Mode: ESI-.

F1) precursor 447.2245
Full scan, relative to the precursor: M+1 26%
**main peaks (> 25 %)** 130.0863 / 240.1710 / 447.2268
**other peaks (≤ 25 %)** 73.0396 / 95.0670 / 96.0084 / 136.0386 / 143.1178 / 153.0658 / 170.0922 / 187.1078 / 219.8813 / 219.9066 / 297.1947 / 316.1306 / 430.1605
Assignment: Formula candidates: C22H31N4O6- (76% of fragment height). tR 5.5 min. Energy setting: 40.

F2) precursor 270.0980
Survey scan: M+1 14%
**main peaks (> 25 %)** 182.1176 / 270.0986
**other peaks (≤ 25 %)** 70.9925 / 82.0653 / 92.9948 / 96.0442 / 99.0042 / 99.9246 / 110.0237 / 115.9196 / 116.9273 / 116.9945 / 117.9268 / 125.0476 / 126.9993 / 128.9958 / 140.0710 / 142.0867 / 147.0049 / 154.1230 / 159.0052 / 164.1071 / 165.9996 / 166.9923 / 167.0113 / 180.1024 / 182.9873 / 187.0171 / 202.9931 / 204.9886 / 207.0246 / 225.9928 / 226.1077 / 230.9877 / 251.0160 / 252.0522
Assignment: Formula candidates: C12H16NO6- (48% of fragment height). If right, neutral C12H17NO6, [M-H]-. Under C12H16NO6-: main product ions: 226.1077 C11H16NO4-, 182.1176 C10H16NO2-, 180.1024 C10H14NO2-, 164.1071 C10H14NO-, 154.1230 C9H16NO-, 142.0867 C7H12NO2-, 140.0710 C7H10NO2-, 110.0237 C5H4NO2-, 96.0442 C5H6NO-. Mass differences fit CO2 to 226.1077. tR 5.6 min. Energy setting: 40.

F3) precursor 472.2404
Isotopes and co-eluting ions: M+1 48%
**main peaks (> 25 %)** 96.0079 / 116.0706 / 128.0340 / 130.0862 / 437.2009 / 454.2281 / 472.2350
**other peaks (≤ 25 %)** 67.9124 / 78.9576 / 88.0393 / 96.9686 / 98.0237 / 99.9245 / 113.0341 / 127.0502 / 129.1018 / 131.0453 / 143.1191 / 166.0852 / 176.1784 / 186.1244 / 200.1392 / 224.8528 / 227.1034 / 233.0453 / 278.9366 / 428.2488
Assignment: Formula candidates: C26H32F2N3O3- (84% of fragment height). Mass differences fit H2O to 454.2281, H2O + NH3 to 437.2009, CO2 to 428.2488. tR 5.5 min. Energy setting: 40.

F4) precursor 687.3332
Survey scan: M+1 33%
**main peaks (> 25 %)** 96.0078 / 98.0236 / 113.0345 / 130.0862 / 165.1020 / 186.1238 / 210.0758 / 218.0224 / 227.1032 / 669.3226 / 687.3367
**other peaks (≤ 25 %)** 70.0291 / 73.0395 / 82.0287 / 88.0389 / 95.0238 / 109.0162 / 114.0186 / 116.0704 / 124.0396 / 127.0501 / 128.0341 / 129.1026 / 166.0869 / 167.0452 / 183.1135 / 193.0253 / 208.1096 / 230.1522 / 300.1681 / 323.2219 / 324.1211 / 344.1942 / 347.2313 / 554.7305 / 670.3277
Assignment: Formula candidates: C32H51N2O14- (100% of fragment height). tR 5.5 min. Energy setting: 40.

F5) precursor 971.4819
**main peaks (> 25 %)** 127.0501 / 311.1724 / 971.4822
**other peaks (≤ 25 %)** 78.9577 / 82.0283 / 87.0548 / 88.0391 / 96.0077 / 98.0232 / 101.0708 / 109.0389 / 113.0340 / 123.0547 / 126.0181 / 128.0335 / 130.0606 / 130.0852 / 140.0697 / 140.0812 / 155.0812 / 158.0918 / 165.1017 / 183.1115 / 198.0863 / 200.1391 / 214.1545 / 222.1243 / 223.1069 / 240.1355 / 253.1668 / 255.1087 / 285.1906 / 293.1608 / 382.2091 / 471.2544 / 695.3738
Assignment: No confident match or formula. tR 5.5 min. Energy setting: 40.

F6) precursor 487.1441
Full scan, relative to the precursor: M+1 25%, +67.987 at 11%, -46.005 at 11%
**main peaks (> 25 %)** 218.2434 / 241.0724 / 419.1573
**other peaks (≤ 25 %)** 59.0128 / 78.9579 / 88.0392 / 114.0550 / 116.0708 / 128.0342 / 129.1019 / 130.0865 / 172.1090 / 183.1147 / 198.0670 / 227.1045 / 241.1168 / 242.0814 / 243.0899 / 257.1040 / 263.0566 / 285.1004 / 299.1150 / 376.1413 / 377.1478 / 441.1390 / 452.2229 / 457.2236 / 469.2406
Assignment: Best ion formula, uncertain: C20H24N4NaO9-. This ion alone may not settle the call. tR 5.5 min. Energy setting: 40.

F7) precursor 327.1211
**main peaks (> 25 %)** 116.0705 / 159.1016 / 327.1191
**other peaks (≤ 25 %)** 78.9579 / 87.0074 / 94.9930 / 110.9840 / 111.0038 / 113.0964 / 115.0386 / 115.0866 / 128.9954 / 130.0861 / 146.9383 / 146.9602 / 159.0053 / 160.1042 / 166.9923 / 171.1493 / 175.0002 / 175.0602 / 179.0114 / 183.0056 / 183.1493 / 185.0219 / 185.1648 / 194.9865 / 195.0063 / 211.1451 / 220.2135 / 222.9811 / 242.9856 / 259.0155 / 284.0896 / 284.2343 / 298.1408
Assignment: No confident match or formula. The spectrum may be mixed. tR 5.5 min. Energy setting: 40.

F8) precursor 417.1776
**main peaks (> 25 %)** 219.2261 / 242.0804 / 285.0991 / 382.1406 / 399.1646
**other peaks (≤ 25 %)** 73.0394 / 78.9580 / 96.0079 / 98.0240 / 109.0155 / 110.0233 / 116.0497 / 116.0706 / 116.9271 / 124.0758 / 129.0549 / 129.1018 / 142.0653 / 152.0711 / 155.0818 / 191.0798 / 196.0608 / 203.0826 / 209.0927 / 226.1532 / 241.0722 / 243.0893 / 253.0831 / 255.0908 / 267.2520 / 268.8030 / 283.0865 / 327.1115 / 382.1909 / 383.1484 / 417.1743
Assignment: Formula candidates: C20H25N4O6- (85% of fragment height). If right, neutral C20H26N4O6, [M-H]-. Under C20H25N4O6-: fragments: 399.1646 C20H23N4O5-, 382.1406 C20H20N3O5-, 283.0865 C19H11N2O-, 255.0908 C18H11N2-, 242.0804 C14H12NO3-, 241.0722 C12H9N4O2-, 226.1532 C11H20N3O2-, 209.0927 C10H13N2O3-, 203.0826 C11H11N2O2-, 196.0608 C9H10NO4-, 152.0711 C8H10NO2-, 142.0653 C10H8N-, 129.1018 C6H13N2O-, 129.0549 C6H9O3-, 124.0758 C7H10NO-, 116.0706 C5H10NO2-, 116.0497 C8H6N-, 110.0233 C5H4NO2-, 96.0079 C4H2NO2-, 73.0394 C2H5N2O-. The spectrum may be mixed. tR 5.6 min. Energy setting: 40.

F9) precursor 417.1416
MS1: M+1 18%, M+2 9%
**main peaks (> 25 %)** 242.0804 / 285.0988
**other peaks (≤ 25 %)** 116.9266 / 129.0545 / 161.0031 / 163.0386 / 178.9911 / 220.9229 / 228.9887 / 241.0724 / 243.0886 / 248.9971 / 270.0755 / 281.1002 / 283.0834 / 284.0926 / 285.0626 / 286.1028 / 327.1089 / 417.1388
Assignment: Formula candidates: C17H26N2O8P- (88% of fragment height). Mass differences fit C5H8O4 to 285.0988. tR 5.6 min. Energy setting: 40.

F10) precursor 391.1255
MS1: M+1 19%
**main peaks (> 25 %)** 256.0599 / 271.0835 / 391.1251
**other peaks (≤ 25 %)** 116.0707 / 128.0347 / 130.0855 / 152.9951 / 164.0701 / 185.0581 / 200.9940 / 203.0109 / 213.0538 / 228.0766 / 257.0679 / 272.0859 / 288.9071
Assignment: Ion C17H19N4O7-, likely [M-H]- of C17H20N4O7; structure open. Likely class: Pteridines and derivatives. Confidence 0.74. tR 5.6 min. Energy setting: 40.
Peak assignments: 391.1251: C17H19N4O7- precursor; 256.0599: C14H10NO4- (C3H9N3O3 lost)
Chance of each structure for C17H20N4O7 [M-H]-: Cc1cc2nc3c(=O)[nH]c(=O)nc-3n(CC(O)C(O)C(O)CO)c2cc1CO (38%); COc1cc2c(cc1C)nc1c(=O)[nH]c(=O)nc-1n2CC(O)C(O)C(O)CO (9%); other (53%)

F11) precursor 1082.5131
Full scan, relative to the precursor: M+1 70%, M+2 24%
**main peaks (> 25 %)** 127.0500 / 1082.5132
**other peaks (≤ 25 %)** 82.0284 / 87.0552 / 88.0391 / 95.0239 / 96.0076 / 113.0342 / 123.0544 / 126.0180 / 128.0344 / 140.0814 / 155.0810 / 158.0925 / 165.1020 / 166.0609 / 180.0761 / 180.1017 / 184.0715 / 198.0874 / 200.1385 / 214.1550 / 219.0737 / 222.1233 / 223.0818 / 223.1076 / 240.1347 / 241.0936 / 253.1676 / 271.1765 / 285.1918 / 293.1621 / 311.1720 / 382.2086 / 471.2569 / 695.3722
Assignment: No confident match or formula. tR 5.6 min. Energy setting: 40.

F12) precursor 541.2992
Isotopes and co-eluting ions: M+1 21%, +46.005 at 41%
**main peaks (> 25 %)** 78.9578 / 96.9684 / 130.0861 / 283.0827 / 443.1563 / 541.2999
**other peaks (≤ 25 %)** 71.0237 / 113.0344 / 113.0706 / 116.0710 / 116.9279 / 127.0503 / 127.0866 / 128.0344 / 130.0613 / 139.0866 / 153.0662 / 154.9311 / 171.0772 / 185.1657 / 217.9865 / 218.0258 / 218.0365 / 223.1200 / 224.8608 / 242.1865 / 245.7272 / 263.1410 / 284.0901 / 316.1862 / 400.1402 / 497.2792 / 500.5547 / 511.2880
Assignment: Formula candidates: C22H46N4O9P- (86% of fragment height). Mass differences fit CH2O to 511.2880. tR 5.5 min. Energy setting: 40.

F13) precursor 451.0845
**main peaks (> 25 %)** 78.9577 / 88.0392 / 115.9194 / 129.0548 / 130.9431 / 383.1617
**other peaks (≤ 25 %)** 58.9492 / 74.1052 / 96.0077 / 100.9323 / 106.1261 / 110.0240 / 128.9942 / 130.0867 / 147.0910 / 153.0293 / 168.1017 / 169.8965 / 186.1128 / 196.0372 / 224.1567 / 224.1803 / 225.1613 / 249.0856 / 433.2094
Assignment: Unassigned. The spectrum may be mixed. tR 5.6 min. Energy setting: 40.

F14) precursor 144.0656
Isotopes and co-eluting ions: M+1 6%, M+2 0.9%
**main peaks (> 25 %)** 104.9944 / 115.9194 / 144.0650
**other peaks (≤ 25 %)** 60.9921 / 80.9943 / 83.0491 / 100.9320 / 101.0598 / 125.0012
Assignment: Best ion formula, uncertain: C6H10NO3-. This spectrum alone may not be enough to confirm it. Some main peaks are unassigned, so the spectrum may be mixed. tR 5.5 min. Energy setting: 40.

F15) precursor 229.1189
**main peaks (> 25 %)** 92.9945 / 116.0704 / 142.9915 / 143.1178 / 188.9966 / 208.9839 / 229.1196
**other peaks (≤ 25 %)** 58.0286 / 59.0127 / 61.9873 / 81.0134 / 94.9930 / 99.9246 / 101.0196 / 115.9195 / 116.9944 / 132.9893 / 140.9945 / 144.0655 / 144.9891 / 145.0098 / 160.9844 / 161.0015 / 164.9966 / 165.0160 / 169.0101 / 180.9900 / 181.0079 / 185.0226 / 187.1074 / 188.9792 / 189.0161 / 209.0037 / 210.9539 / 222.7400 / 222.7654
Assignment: Mass differences fit C3H2O3 to 143.1178. The spectrum may be mixed. tR 5.5 min. Energy setting: 40.

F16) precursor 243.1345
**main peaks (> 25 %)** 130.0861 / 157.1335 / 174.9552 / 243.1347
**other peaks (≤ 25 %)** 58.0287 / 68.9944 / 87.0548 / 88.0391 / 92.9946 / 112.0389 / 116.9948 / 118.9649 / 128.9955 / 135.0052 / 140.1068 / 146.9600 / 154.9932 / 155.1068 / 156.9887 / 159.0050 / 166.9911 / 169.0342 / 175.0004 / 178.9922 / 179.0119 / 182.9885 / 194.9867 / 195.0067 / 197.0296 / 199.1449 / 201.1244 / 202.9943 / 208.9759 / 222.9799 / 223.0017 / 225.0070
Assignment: Ion C11H19N2O4-, likely [M-H]- of C11H20N2O4; structure open. Confidence 0.81. The spectrum may be mixed. tR 5.6 min. Energy setting: 40.
Peak assignments: 243.1347: C11H19N2O4- precursor; 201.1244: C9H17N2O3- (C2H2O lost); 199.1449: C10H19N2O2- (CO2 lost); 157.1335: C8H17N2O- (C3H2O3 lost); 140.1068: C8H14NO- (C3H5NO3 lost); 130.0861: C6H12NO2- (C5H7NO2 lost); 112.0389: C5H6NO2- (C6H13NO2 lost); 88.0391: C3H6NO2- (C8H13NO2 lost); 58.0287: C2H4NO- (C9H15NO3 lost)
Chance of each structure for C11H20N2O4 [M-H]-: hydroxyprolyl-l-leucine, CC(C)CC(NC(=O)C1CC(O)CN1)C(=O)O (9%); 2-(2-acetamidopropanoylamino)hexanoic acid, CCCCC(NC(=O)C(C)NC(C)=O)C(=O)O (7%); Hydroxyprolyl-Isoleucine, CCC(C)C(NC(=O)C1CC(O)CN1)C(=O)O (7%); 2-[[(2S)-2-acetamidopropanoyl]amino]-3-methylpentanoic acid, CCC(C)C(NC(=O)C(C)NC(C)=O)C(=O)O (in silico) (3%); other (74%)

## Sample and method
Sample origin: Edwardsiella tarda
MS platform: Agilent 6470A
Sample: treatment: control (no arginine); medium: M9 minimal medium; material: Bacterial cells; time: 5 h; strain: ATCC 15947; chromatography: Normal phase; Agilent ZORBAX Eclipse Plus C18 (100 x 2.1 mm, 3.5 µm)
Study: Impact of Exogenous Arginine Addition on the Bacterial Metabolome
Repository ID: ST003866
